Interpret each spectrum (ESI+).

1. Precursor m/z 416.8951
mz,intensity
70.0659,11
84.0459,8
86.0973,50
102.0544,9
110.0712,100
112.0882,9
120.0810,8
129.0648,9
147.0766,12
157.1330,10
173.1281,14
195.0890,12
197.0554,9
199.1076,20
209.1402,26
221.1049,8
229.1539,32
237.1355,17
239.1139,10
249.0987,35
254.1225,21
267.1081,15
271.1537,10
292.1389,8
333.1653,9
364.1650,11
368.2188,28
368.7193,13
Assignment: Low-mass fragments fit 173.1281 C8H17N2O2+, 147.0766 C5H11N2O3+, 120.0810 C8H10N+, 110.0712 C5H8N3+, 102.0544 C4H8NO2+. No confident formula. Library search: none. RT 2.7 min.

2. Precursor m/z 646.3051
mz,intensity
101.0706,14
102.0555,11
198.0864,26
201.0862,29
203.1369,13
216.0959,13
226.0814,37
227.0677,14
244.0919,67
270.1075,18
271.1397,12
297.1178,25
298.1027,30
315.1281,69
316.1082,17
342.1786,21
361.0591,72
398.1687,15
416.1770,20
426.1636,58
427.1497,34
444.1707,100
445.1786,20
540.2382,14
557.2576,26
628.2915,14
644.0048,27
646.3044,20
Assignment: Low-mass fragments fit 102.0555 C4H8NO2+, 101.0706 C4H9N2O+. No confident formula. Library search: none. RT 1.6 min.

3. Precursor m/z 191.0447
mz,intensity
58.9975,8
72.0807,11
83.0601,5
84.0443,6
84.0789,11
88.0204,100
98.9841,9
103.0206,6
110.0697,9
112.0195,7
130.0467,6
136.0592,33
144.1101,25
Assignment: No confident formula. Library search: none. RT 0.3 min.

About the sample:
Sample origin: Mus musculus
Mass spectrometer: impact
This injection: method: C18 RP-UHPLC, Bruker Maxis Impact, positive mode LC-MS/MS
